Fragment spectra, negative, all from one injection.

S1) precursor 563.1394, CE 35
[269.1040,100.0] C13H17O6-
[311.1634,2.2]
[327.3514,3.4]
[431.2432,23.3]
[443.1833,2.2]
[503.3871,3.0]
[545.1678,3.2]
ID: Ion formula C26H27O14-; adduct and structure open. This scan alone may not settle the call. (p = 0.93) The spectrum may be mixed. RT 81.0 min.
Structure candidates for C26H28O14 [M-H]-, most likely first: 0.21 Schaftoside, O=c1cc(-c2ccc(O)cc2)oc2c(C3OCC(O)C(O)C3O)c(O)c(C3OC(CO)C(O)C(O)C3O)c(O)c12; 0.04 Apiin, O=c1cc(-c2ccc(O)cc2)oc2cc(OC3OC(CO)C(O)C(O)C3OC3OCC(O)(CO)C3O)cc(O)c12; 0.75 none of these

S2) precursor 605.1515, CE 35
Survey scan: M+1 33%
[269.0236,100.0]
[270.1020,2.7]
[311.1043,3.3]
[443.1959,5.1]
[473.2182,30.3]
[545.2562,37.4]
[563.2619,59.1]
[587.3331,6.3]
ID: Ion formula probably C28H29O15-. This scan alone may not settle the call. Much of the strong signal is not assigned to this ion. RT 81.2 min.

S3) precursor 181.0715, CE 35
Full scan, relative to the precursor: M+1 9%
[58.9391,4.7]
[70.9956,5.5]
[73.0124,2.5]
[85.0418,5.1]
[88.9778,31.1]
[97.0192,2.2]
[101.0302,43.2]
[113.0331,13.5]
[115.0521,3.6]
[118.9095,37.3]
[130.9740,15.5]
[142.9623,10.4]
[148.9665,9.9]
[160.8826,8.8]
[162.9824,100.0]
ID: Ion formula probably C6H13O6-. This scan alone may not settle the call. Much of the strong signal is not assigned to this ion. RT 81.3 min.

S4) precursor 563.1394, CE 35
[269.1339,100.0] C21H17-
[311.0103,3.2]
[431.2197,17.1]
[443.2629,2.0]
ID: Ion C26H27O14-, likely [M-H]- of C26H28O14; structure open. This scan alone may not settle the call. (p = 0.81) The spectrum may be mixed. RT 81.4 min.
Structure candidates for C26H28O14 [M-H]-, most likely first: 0.28 Apiin, O=c1cc(-c2ccc(O)cc2)oc2cc(OC3OC(CO)C(O)C(O)C3OC3OCC(O)(CO)C3O)cc(O)c12; 0.07 O=c1cc(-c2ccc(O)cc2)oc2cc(OC3OC(CO)C(OC4OCC(O)(CO)C4O)C(O)C3O)cc(O)c12; 0.05 O=c1cc(-c2ccc(OC3OC(CO)C(OC4OC(CO)C(O)C4O)C(O)C3O)cc2)oc2cc(O)cc(O)c12; 0.04 lucidin 3-O-beta-primveroside, O=C1c2ccccc2C(=O)c2c1cc(OC1OC(COC3OCC(O)C(O)C3O)C(O)C(O)C1O)c(CO)c2O; 0.04 O=c1cc(-c2ccc(O)cc2)oc2cc(OC3OC(CO)C(O)C(O)C3OC3OCC(O)C(O)C3O)cc(O)c12; 0.52 none of these

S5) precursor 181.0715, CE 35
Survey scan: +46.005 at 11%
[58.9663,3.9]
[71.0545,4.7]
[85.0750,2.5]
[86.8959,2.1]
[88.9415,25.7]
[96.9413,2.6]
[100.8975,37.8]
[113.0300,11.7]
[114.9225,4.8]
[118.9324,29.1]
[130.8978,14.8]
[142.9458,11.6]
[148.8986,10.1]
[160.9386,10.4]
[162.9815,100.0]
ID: Ion formula probably C6H13O6-. Much of the strong signal is not assigned to this ion. RT 81.7 min.

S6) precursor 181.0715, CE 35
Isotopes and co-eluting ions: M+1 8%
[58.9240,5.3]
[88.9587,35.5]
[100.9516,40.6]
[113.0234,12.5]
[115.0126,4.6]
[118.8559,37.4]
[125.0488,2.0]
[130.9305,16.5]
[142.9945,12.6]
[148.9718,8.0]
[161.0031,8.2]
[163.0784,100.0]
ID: Ion formula probably C6H13O6-. Much of the strong signal is not assigned to this ion. RT 82.1 min.

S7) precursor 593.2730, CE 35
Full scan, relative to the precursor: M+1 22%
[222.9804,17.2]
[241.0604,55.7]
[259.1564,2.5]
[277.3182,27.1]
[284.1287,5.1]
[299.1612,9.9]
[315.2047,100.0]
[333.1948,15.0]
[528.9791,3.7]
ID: Ion formula probably C27H46O12P-. This scan alone may not settle the call. Much of the strong signal is not assigned to this ion. RT 82.6 min.

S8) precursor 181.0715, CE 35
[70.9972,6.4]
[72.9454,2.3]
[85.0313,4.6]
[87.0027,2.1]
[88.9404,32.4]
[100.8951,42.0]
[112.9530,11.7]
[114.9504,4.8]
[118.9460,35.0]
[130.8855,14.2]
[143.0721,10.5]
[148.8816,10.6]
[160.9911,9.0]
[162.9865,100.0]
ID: Ion formula probably C6H13O6-. Much of the strong signal is not assigned to this ion. The spectrum may be mixed. RT 82.6 min.

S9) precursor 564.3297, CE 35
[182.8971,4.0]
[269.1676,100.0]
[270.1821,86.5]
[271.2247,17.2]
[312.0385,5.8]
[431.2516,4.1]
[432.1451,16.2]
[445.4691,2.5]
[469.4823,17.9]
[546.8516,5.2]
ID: Ion formula C27H51NO9P-; adduct and structure open. This scan alone may not settle the call. The spectrum may be mixed. RT 82.8 min.

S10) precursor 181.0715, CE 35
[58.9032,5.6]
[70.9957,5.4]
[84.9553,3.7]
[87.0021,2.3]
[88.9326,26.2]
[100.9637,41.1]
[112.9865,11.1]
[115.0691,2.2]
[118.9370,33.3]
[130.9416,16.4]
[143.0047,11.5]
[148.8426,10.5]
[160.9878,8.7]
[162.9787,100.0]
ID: Ion formula probably C6H13O6-. Much of the strong signal is not assigned to this ion. The spectrum may be mixed. RT 83.0 min.

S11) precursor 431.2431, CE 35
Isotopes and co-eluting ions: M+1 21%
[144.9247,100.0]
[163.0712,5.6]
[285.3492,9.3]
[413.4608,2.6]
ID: Ion formula probably C25H35O6-. This scan alone may not settle the call. Much of the strong signal is not assigned to this ion. RT 83.3 min.

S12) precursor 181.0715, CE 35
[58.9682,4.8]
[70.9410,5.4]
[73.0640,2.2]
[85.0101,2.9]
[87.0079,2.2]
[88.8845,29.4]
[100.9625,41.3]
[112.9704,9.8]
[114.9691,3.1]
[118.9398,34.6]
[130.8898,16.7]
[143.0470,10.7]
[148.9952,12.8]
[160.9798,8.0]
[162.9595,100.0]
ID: Ion formula probably C6H13O6-. Much of the strong signal is not assigned to this ion. The spectrum may be mixed. RT 83.5 min.

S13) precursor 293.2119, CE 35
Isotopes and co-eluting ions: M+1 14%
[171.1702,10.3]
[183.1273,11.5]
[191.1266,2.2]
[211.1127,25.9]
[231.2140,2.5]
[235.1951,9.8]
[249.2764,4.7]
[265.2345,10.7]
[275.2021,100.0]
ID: Precursor loses H2O to 275.2021. Candidate ion formulas, none certain: C18H29O3- (28% of fragment height). If right, neutral C18H30O3, [M-H]-. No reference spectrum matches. RT 83.5 min.

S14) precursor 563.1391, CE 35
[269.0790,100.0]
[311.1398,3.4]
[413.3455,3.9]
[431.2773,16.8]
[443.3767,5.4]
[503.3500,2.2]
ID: Candidate ion formulas, none certain: C20H28N4O13P- (40% of fragment height). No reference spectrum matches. The spectrum may be mixed. RT 83.7 min.

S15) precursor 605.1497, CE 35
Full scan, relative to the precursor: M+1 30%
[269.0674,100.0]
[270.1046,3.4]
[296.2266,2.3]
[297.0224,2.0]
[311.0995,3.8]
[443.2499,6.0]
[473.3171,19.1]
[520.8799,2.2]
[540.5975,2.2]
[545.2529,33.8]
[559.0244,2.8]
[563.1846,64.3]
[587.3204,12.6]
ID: Ion formula probably C28H29O15-. This scan alone may not settle the call. Much of the strong signal is not assigned to this ion. RT 83.7 min.

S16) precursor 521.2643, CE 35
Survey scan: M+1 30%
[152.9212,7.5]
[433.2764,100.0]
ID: Candidate ion formulas, none certain: C30H37N2O6- (62% of fragment height). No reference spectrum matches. RT 83.7 min.

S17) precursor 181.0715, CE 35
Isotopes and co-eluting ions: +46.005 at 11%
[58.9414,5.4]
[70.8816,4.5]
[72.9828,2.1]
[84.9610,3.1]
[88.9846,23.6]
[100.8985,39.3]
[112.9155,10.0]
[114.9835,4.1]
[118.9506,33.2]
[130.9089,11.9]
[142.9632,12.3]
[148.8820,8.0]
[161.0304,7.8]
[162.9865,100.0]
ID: Ion formula probably C6H13O6-. Much of the strong signal is not assigned to this ion. RT 83.9 min.

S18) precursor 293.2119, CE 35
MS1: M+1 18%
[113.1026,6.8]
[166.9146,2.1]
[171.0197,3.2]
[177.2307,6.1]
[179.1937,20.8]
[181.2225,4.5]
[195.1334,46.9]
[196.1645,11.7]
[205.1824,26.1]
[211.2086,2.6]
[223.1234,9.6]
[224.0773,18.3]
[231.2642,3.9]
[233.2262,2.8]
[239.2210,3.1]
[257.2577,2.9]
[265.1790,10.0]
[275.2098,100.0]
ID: Ion formula probably C18H29O3-. This scan alone may not settle the call. Much of the strong signal is not assigned to this ion. RT 83.9 min.

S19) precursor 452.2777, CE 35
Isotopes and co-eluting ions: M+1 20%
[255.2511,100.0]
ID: Ion formula probably C21H43NO7P-. This scan alone may not settle the call. RT 84.2 min.

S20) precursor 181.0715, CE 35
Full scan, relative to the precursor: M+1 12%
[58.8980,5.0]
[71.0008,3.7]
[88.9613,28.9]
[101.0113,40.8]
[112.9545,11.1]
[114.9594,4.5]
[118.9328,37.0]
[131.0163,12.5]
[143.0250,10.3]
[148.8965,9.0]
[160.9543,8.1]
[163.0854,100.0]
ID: Ion formula probably C6H13O6-. Much of the strong signal is not assigned to this ion. RT 84.3 min.

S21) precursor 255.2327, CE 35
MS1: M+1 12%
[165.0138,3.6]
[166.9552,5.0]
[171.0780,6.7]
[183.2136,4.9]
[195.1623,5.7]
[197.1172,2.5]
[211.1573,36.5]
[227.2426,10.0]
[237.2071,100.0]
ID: Ion formula probably C16H31O2-. Much of the strong signal is not assigned to this ion. RT 84.3 min.

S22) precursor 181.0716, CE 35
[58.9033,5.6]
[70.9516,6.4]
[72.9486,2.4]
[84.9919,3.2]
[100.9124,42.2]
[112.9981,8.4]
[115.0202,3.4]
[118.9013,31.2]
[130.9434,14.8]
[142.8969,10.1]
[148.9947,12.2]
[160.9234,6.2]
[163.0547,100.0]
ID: Ion formula probably C6H13O6-. Much of the strong signal is not assigned to this ion. The spectrum may be mixed. RT 84.8 min.

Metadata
Listed for the study as a whole: Petroselinum crispum, blank sample
MS platform: LTQ-FT (Thermo Fisher Scientific)
Sample metadata: treatment: cultivation shelf grown, 15N labeled; tissue: shoot; organism: Petroselinum crispum; cultivar: Paramount
Dataset: LC-MS analysis of parsley
